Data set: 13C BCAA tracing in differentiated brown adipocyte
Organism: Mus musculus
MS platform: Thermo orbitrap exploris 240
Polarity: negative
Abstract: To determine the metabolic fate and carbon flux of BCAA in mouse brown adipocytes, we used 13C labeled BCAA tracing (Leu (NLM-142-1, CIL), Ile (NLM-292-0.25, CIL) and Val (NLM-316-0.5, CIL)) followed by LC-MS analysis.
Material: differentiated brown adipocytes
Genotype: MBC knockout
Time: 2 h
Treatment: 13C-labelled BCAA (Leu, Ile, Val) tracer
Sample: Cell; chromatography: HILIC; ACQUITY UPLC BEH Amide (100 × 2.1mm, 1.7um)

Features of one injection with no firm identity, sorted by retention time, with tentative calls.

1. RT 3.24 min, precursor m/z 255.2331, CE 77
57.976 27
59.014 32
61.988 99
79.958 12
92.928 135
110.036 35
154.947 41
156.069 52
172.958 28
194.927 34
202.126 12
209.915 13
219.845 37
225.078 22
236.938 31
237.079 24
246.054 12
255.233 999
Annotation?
Best ion formula, uncertain: C16H31O2-.

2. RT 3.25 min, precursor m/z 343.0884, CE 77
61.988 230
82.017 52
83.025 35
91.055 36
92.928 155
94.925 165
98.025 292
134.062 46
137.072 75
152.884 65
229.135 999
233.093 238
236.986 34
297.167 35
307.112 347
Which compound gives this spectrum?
Best ion formula, uncertain: C15H20ClN2O3S-. Another ion of the same compound would help confirm this.
Assigned peaks: m/z 98.025 C4H4NO2-; m/z 134.062 C8H8NO-; m/z 137.072 C7H9N2O-; m/z 229.135 C14H17N2O-; m/z 233.093 C12H13N2O3-; m/z 307.112 C15H19N2O3S-

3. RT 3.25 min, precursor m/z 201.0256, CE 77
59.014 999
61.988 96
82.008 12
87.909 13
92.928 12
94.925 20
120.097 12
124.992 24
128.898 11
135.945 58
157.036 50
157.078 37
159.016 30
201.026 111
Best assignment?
Tentative formulas, best first: C5H13O4S2- (score 0.11, explains 39%). The spectrum may be mixed.

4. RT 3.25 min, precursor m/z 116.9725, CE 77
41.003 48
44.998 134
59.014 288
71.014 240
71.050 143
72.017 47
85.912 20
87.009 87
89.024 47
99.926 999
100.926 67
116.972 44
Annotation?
Not annotated. The spectrum may be mixed.

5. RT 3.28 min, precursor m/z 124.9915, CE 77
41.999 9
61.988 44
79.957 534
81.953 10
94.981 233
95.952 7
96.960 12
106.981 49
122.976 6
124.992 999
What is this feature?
[M-H]- of C2H6O4S, probably Isethionic acid, O=S(=O)(O)CCO.
Assigned peaks: m/z 94.981 CH3O3S-; m/z 106.981 C2H3O3S-; m/z 124.992 C2H5O4S- (precursor)
Chance of each structure for C2H6O4S [M-H]-: 0.89 Isethionic acid, O=S(=O)(O)CCO; 0.11 none of these

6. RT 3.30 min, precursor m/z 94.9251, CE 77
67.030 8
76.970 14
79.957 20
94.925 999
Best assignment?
Likely inorganic or metal-containing ion. A better scan would help confirm this.

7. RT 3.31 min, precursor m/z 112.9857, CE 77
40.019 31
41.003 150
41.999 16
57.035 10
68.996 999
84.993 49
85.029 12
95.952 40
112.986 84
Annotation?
[M-H]- of C2HF3O2, probably Trifluoroacetic acid, O=C(O)C(F)(F)F. Class: Carboxylic acids and derivatives. A better scan would help confirm this.
Assigned peaks: m/z 68.996 CF3-; m/z 112.986 C2F3O2- (precursor)
Chance of each structure for C2HF3O2 [M-H]-: 0.78 Trifluoroacetic acid, O=C(O)C(F)(F)F; 0.22 none of these

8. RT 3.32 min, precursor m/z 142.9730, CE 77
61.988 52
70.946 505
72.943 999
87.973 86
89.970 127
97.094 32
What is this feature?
Likely inorganic or metal-containing ion.

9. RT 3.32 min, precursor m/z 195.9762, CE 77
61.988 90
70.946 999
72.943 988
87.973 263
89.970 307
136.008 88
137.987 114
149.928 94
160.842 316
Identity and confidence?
Likely inorganic or metal-containing ion.

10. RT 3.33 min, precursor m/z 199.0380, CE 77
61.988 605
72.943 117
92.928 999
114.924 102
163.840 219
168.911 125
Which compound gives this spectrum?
Likely inorganic or metal-containing ion.

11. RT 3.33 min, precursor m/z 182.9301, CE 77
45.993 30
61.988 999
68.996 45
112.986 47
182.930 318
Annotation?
Likely inorganic or metal-containing ion.

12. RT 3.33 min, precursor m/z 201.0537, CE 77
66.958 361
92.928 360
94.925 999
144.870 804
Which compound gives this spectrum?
Best ion formula, uncertain: C6H14ClO5-. Another ion of the same compound would help confirm this. Some main peaks are unassigned, so the spectrum may be mixed.

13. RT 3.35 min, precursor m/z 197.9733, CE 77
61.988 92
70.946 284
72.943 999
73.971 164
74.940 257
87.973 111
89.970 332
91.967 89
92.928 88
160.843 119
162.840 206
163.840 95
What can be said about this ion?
Likely inorganic or metal-containing ion.

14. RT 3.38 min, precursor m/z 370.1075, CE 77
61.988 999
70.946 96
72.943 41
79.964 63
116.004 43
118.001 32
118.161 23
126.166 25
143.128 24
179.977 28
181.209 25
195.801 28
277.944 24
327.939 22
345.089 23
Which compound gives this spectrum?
Best ion formula, uncertain: C15H20N3O6S-. A better scan would help confirm this.

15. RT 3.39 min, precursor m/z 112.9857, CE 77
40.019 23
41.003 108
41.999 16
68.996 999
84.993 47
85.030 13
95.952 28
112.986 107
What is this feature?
[M-H]- of C2HF3O2, probably Trifluoroacetic acid, O=C(O)C(F)(F)F. Class: Carboxylic acids and derivatives. A better scan would help confirm this.
Assigned peaks: m/z 68.996 CF3-; m/z 112.986 C2F3O2- (precursor)
Chance of each structure for C2HF3O2 [M-H]-: 0.78 Trifluoroacetic acid, O=C(O)C(F)(F)F; 0.22 none of these

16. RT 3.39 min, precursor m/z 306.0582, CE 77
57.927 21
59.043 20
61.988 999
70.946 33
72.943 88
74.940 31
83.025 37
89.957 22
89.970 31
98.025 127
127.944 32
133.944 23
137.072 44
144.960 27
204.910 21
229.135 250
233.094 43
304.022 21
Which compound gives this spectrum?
Tentative formulas, best first: C9H12N3O9- (score 0.44, explains 39%). Small ions: 98.025 C4H4NO2-.

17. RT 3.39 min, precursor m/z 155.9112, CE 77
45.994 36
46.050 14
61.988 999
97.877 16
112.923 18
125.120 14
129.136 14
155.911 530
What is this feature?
Likely inorganic or metal-containing ion. A better scan would help confirm this.

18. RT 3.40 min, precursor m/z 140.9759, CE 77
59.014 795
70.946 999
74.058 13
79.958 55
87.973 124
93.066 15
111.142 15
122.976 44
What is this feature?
Likely inorganic or metal-containing ion.

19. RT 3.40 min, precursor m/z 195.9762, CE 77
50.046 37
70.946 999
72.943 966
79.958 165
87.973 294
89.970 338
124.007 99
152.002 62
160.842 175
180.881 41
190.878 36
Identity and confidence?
Likely inorganic or metal-containing ion.

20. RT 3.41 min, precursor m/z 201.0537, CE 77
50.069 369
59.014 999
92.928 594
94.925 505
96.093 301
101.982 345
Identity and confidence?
Best ion formula, uncertain: C6H14ClO5-. Another ion of the same compound would help confirm this. Some main peaks are unassigned, so the spectrum may be mixed.

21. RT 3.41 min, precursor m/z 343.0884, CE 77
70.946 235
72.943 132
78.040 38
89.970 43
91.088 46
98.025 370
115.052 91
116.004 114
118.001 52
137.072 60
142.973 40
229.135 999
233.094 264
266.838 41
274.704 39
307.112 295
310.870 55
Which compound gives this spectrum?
[M+Cl]- of C15H20N2O3S, probably benzylpenilloic acid, CC1(C)SC(CNC(=O)Cc2ccccc2)NC1C(=O)O. Another ion of the same compound would help confirm this.
Assigned peaks: m/z 91.088 C3H11N2O-; m/z 98.025 C4H4NO2-; m/z 115.052 C4H7N2O2-; m/z 137.072 C7H9N2O-; m/z 142.973 C6H4ClS-; m/z 229.135 C14H17N2O-; m/z 233.094 C12H13N2O3-; m/z 307.112 C15H19N2O3S-

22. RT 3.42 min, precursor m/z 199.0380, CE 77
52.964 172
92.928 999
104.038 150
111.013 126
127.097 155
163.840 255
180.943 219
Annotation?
Likely inorganic or metal-containing ion.

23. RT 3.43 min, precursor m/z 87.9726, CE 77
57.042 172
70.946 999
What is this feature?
Likely inorganic or metal-containing ion. A better scan would help confirm this.

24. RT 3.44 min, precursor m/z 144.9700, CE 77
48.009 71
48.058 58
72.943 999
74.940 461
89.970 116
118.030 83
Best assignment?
Likely inorganic or metal-containing ion.

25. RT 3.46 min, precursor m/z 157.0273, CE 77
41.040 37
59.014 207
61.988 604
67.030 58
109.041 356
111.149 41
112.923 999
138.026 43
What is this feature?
Likely inorganic or metal-containing ion. A better scan would help confirm this.
